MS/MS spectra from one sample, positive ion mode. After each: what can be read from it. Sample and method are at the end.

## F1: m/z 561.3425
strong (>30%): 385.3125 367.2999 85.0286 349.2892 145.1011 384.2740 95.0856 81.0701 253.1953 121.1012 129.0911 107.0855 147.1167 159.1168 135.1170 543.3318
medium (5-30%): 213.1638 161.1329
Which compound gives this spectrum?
Likely formula C32H52O10 ([M+H-2H2O]+, ion C32H49O8+). Likely class: Steroids and steroid derivatives. RT 228 s.
Fragment ions: 81.0701: C6H9+; 85.0286: C4H5O2+; 95.0856: C7H11+; 107.0855: C8H11+; 121.1012: C9H13+; 129.0911: C7H13O2+; 135.1170: C10H15+; 145.1011: C11H13+; 147.1167: C11H15+; 159.1168: C12H15+; 161.1329: C12H17+; 213.1638: C16H21+; 253.1953: C19H25+; 349.2892: C26H37+; 367.2999: C26H39O+ (C6H10O7 lost); 543.3318: C32H47O7+ (H2O lost)

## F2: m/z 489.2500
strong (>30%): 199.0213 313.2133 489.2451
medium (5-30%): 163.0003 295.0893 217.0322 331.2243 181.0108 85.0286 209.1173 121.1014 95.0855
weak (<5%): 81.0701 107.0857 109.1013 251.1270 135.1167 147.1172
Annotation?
Low-mass fragments fit 121.1014 C9H13+, 95.0855 C7H11+, 85.0286 C4H5O2+. RT 235 s.

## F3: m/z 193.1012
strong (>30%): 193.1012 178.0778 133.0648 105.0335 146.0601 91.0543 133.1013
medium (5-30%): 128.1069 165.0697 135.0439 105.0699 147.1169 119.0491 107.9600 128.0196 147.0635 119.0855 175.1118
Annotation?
Tentative composition C15H13+. RT 269 s.

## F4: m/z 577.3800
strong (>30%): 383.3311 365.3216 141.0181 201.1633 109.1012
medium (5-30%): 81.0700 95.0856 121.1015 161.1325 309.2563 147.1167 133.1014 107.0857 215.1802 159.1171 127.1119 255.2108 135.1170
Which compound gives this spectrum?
Low-mass fragments fit 161.1325 C12H17+, 159.1171 C12H15+, 147.1167 C11H15+, 135.1170 C10H15+, 133.1014 C10H13+, 127.1119 C8H15O+, 121.1015 C9H13+, 109.1012 C8H13+, 107.0857 C8H11+, 95.0856 C7H11+, 81.0700 C6H9+. RT 270 s.

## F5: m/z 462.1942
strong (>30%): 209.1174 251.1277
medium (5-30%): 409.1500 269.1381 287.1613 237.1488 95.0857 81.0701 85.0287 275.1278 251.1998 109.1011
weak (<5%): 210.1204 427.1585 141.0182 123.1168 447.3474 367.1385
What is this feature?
Likely formula C20H28O11 ([M+NH4]+, ion C20H32NO11+). RT 243 s.
Fragment ions: 81.0701: C6H9+; 85.0287: C4H5O2+; 95.0857: C7H11+; 109.1011: C8H13+; 209.1174: C12H17O3+; 237.1488: C14H21O3+; 251.1277: C14H19O4+; 251.1998: C16H27O2+; 269.1381: C14H21O5+ (C6H11NO6 lost); 409.1500: C20H25O9+ (2 H2O + NH3 lost); 427.1585: C20H27O10+ (H2O + NH3 lost)

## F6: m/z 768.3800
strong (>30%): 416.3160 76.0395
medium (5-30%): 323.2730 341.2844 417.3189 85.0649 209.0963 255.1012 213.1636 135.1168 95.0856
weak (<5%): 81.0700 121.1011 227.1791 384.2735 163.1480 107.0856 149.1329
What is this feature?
Low-mass fragments fit 135.1168 C10H15+, 95.0856 C7H11+, 85.0649 C5H9O+, 76.0395 C2H6NO2+. RT 254 s.

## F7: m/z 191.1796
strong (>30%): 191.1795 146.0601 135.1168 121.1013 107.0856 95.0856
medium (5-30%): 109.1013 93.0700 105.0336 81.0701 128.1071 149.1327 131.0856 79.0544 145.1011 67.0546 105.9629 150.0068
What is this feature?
Ion formula C14H23+; adduct and structure open. RT 247 s.
Fragment ions: 67.0546: C5H7+ (C9H16 lost); 79.0544: C6H7+ (C8H16 lost); 81.0701: C6H9+ (C8H14 lost); 93.0700: C7H9+ (C7H14 lost); 95.0856: C7H11+ (C7H12 lost); 107.0856: C8H11+ (C6H12 lost); 109.1013: C8H13+ (C6H10 lost); 121.1013: C9H13+ (C5H10 lost); 135.1168: C10H15+ (C4H8 lost); 149.1327: C11H17+ (C3H6 lost); 191.1795: C14H23+ precursor

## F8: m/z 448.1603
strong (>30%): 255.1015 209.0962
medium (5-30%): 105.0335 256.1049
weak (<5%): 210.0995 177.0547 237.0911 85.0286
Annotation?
[M+NH4]+ of C22H22O9; probably Ketoprofen glucuronide, CC(C(=O)OC1OC(C(=O)O)C(O)C(O)C1O)c1cccc(C(=O)c2ccccc2)c1 or a near isomer. RT 276 s.
Possible structures for C22H22O9 [M+NH4]+ (probability): Ketoprofen glucuronide, CC(C(=O)OC1OC(C(=O)O)C(O)C(O)C1O)c1cccc(C(=O)c2ccccc2)c1 (0.75); CC(C(=O)OC1C(O)OC(C(=O)O)C(O)C1O)c1cccc(C(=O)c2ccccc2)c1 (0.05); other (0.20)
Fragment ions: 105.0335: C7H5O+; 177.0547: C10H9O3+; 209.0962: C15H13O+; 255.1015: C16H15O3+ (C6H11NO6 lost)

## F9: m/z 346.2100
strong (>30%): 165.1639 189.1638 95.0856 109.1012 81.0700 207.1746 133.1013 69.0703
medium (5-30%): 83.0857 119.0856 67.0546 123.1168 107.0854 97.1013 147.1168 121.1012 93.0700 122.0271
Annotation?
Low-mass fragments fit 165.1639 C12H21+, 147.1168 C11H15+, 133.1013 C10H13+, 123.1168 C9H15+, 121.1012 C9H13+, 119.0856 C9H11+, 109.1012 C8H13+, 107.0854 C8H11+, 97.1013 C7H13+, 95.0856 C7H11+, 93.0700 C7H9+, 83.0857 C6H11+, 81.0700 C6H9+, 69.0703 C5H9+, 67.0546 C5H7+. RT 263 s.

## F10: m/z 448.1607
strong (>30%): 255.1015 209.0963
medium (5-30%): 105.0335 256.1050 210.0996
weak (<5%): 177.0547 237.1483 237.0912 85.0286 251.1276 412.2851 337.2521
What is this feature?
[M+NH4]+ of C22H22O9; probably Ketoprofen glucuronide, CC(C(=O)OC1OC(C(=O)O)C(O)C(O)C1O)c1cccc(C(=O)c2ccccc2)c1 or a near isomer. RT 228 s.
Possible structures for C22H22O9 [M+NH4]+ (probability): Ketoprofen glucuronide, CC(C(=O)OC1OC(C(=O)O)C(O)C(O)C1O)c1cccc(C(=O)c2ccccc2)c1 (0.75); CC(C(=O)OC1C(O)OC(C(=O)O)C(O)C1O)c1cccc(C(=O)c2ccccc2)c1 (0.05); other (0.20)
Fragment ions: 105.0335: C7H5O+; 177.0547: C10H9O3+; 209.0963: C15H13O+; 237.1483: C14H21O3+; 255.1015: C16H15O3+ (C6H11NO6 lost)

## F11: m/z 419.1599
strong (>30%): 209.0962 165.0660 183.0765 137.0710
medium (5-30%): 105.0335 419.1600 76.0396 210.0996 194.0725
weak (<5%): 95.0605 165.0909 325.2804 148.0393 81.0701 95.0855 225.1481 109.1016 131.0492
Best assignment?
Likely formula C24H22N2O5 ([M+H]+, ion C24H23N2O5+). RT 258 s.
Fragment ions: 76.0396: C2H6NO2+; 95.0605: C5H7N2+; 105.0335: C7H5O+; 137.0710: C7H9N2O+; 165.0660: C8H9N2O2+; 183.0765: C8H11N2O3+; 209.0962: C15H13O+; 419.1600: C24H23N2O5+ precursor

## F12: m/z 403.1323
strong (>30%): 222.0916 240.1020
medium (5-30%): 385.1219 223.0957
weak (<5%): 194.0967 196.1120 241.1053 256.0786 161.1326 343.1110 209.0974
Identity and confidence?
Tentative formulas, best first: C20H23N2O5S+ 0.81. Top candidate: [M+H]+ of C20H22N2O5S. Under C20H23N2O5S+: fragment formulas: 385.1219 C20H21N2O4S+, 240.1020 C15H14NO2+, 222.0916 C15H12NO+, 196.1120 C14H14N+, 194.0967 C14H12N+. Losses from the precursor: H2O to 385.1219. RT 240 s.

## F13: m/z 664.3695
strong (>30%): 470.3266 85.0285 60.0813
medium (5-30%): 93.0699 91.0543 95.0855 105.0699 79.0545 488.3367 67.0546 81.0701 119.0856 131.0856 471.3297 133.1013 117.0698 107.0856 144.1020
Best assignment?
Likely formula C35H53NO11 ([M+H]+, ion C35H54NO11+). RT 236 s.
Fragment ions: 60.0813: C3H10N+; 67.0546: C5H7+; 79.0545: C6H7+; 81.0701: C6H9+; 85.0285: C4H5O2+; 91.0543: C7H7+; 93.0699: C7H9+; 95.0855: C7H11+; 105.0699: C8H9+; 107.0856: C8H11+; 117.0698: C9H9+; 119.0856: C9H11+; 131.0856: C10H11+; 133.1013: C10H13+; 144.1020: C7H14NO2+; 470.3266: C29H44NO4+ (C6H10O7 lost); 488.3367: C29H46NO5+ (C6H8O6 lost)

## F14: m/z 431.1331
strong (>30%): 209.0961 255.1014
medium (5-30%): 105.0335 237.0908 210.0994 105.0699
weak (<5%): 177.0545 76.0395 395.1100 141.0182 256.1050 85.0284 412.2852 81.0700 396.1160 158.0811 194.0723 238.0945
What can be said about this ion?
[M+H]+ of C22H22O9; a weak lead is Ketoprofen glucuronide, CC(C(=O)OC1OC(C(=O)O)C(O)C(O)C1O)c1cccc(C(=O)c2ccccc2)c1 or something close to it. RT 267 s.
Possible structures for C22H22O9 [M+H]+ (probability): Ketoprofen glucuronide, CC(C(=O)OC1OC(C(=O)O)C(O)C(O)C1O)c1cccc(C(=O)c2ccccc2)c1 (0.35); CC(C(=O)OC1C(O)OC(C(=O)O)C(O)C1O)c1cccc(C(=O)c2ccccc2)c1 (0.07); CC(C(=O)OC1C(C(=O)O)OC(O)C(O)C1O)c1cccc(C(=O)c2ccccc2)c1 (0.03); CC(C(=O)OC1C(O)C(O)OC(C(=O)O)C1O)c1cccc(C(=O)c2ccccc2)c1 (0.03); other (0.52)
Fragment ions: 105.0335: C7H5O+; 105.0699: C8H9+; 141.0182: C6H5O4+; 177.0545: C10H9O3+; 209.0961: C15H13O+; 237.0908: C16H13O2+ (C6H10O7 lost); 255.1014: C16H15O3+ (C6H8O6 lost)

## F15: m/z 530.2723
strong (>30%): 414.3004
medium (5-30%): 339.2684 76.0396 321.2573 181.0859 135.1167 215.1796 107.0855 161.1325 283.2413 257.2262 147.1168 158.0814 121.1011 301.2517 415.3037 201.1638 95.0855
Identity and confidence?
Tentative formulas, best first: C29H40NO8+ 0.12; C27H41NNaO8+ 0.08. Low-mass fragments fit 161.1325 C12H17+, 158.0814 C7H12NO3+, 147.1168 C11H15+, 135.1167 C10H15+, 121.1011 C9H13+, 107.0855 C8H11+, 95.0855 C7H11+, 76.0396 C2H6NO2+. RT 232 s.

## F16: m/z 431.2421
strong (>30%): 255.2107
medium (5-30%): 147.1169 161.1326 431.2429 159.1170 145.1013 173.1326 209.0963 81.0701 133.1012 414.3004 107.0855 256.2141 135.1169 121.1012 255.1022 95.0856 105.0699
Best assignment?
[M+H-2H2O]+ of C25H38O8; probably Androsterone glucuronide, CC12CCC3C(CCC4CC(OC5OC(C(=O)O)C(O)C(O)C5O)CCC43C)C1CCC2=O or a near isomer. RT 234 s.
Possible structures for C25H38O8 [M+H-2H2O]+ (probability): Androsterone glucuronide, CC12CCC3C(CCC4CC(OC5OC(C(=O)O)C(O)C(O)C5O)CCC43C)C1CCC2=O (0.80); 5alpha-dihydrotestosterone 17-O-(beta-glucuronate), CC12CCC(=O)CC1CCC1C2CCC2(C)C(OC3OC(C(=O)O)C(O)C(O)C3O)CCC12 (0.06); other (0.14)
Fragment ions: 81.0701: C6H9+; 95.0856: C7H11+; 105.0699: C8H9+; 107.0855: C8H11+; 121.1012: C9H13+; 133.1012: C10H13+; 135.1169: C10H15+; 145.1013: C11H13+; 147.1169: C11H15+; 159.1170: C12H15+; 161.1326: C12H17+; 173.1326: C13H17+; 209.0963: C15H13O+; 255.1022: C16H15O3+ (C9H20O3 lost); 255.2107: C19H27+ (C6H8O6 lost); 431.2429: C25H35O6+ precursor

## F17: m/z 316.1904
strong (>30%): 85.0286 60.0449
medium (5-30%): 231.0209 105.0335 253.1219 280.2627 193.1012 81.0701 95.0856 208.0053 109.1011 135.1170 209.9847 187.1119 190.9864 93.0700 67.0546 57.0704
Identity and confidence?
Tentative composition C19H26NO3+. Another ion of the same compound would help confirm this. RT 268 s.
Fragment ions: 57.0704: C4H9+; 60.0449: C2H6NO+; 67.0546: C5H7+; 81.0701: C6H9+; 85.0286: C4H5O2+; 93.0700: C7H9+; 95.0856: C7H11+; 105.0335: C7H5O+; 109.1011: C8H13+; 135.1170: C10H15+ (C9H11NO3 lost); 187.1119: C13H15O+ (C6H11NO2 lost); 253.1219: C17H17O2+ (C2H9NO lost)

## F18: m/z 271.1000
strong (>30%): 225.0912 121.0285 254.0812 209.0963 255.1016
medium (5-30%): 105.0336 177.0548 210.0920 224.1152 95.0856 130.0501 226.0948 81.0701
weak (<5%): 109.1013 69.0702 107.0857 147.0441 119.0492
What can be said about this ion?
Low-mass fragments fit 130.0501 C5H8NO3+, 95.0856 C7H11+, 81.0701 C6H9+. RT 271 s.

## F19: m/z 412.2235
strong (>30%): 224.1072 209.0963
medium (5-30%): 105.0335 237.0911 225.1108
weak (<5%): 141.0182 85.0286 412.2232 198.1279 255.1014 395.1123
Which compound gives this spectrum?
Tentative formulas, best first: C23H30N3O4+ 0.73. Top candidate: [M+H]+ of C23H29N3O4. Under C23H30N3O4+: fragments: 237.0911 C16H13O2+, 224.1072 C15H14NO+, 209.0963 C15H13O+, 105.0335 C7H5O+. RT 273 s.

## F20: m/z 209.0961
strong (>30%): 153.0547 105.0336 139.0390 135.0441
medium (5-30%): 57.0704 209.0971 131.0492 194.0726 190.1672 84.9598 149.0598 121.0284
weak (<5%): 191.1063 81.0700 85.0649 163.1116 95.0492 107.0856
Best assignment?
Ion formula C15H13O+; adduct and structure open. A better scan would help confirm this. RT 230 s.

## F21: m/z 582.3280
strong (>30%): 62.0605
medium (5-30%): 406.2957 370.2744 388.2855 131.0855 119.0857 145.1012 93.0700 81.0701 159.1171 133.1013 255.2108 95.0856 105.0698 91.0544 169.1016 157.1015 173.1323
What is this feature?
Tentative formulas, best first: C30H48NO10+ 0.70. Under C30H48NO10+: fragments: 406.2957 C24H40NO4+, 388.2855 C24H38NO3+, 370.2744 C24H36NO2+, 255.2108 C19H27+, 173.1323 C13H17+, 169.1016 C13H13+, 159.1171 C12H15+, 157.1015 C12H13+, 145.1012 C11H13+, 133.1013 C10H13+, 131.0855 C10H11+, 119.0857 C9H11+, 105.0698 C8H9+, 95.0856 C7H11+, 93.0700 C7H9+, 91.0544 C7H7+, 81.0701 C6H9+. Losses from the precursor: C6H8O6 to 406.2957. RT 233 s.

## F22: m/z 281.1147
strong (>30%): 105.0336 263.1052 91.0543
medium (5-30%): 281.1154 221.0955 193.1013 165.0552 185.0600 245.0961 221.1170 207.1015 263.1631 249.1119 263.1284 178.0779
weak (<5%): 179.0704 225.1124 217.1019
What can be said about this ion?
Tentative formulas, best first: C16H18NaO3+ 0.28. Losses from the precursor: H2O to 263.1052. Low-mass fragments fit 91.0543 C7H7+. RT 259 s.

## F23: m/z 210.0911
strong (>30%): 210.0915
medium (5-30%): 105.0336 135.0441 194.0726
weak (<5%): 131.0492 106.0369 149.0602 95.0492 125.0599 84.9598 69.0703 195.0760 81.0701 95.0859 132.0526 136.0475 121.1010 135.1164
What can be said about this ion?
Tentative composition C14H12NO+. RT 244 s.
Fragment ions: 95.0492: C6H7O+ (C8H5N lost); 105.0336: C7H5O+ (C7H7N lost); 131.0492: C9H7O+ (C5H5N lost); 194.0726: C14H10O+•; 210.0915: C14H12NO+ precursor

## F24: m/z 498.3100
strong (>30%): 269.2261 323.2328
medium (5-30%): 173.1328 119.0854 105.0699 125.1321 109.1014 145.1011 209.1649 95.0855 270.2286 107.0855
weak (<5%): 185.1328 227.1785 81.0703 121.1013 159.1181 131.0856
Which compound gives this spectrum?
Low-mass fragments fit 173.1328 C13H17+, 145.1011 C11H13+, 125.1321 C9H17+, 119.0854 C9H11+, 109.1014 C8H13+, 107.0855 C8H11+, 105.0699 C8H9+, 95.0855 C7H11+. RT 267 s.

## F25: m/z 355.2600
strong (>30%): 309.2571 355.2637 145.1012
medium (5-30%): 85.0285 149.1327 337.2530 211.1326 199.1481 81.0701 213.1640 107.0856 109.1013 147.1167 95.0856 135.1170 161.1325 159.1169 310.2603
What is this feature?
Low-mass fragments fit 161.1325 C12H17+, 159.1169 C12H15+, 149.1327 C11H17+, 147.1167 C11H15+, 145.1012 C11H13+, 135.1170 C10H15+, 109.1013 C8H13+, 107.0856 C8H11+, 95.0856 C7H11+, 85.0285 C4H5O2+, 81.0701 C6H9+. RT 250 s.

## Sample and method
Organism or sample type: Homo sapiens
MS platform: Q Exactive
Study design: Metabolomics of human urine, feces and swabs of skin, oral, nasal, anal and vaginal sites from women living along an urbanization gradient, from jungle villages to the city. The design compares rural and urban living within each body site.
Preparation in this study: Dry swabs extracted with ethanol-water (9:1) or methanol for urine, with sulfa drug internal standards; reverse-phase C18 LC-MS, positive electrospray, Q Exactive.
This injection: clinical group: healthy; method: C18 positive ESI, Q Exactive; material: urine; extract: methanol
Data set: Amerindians UrbanizationGradient
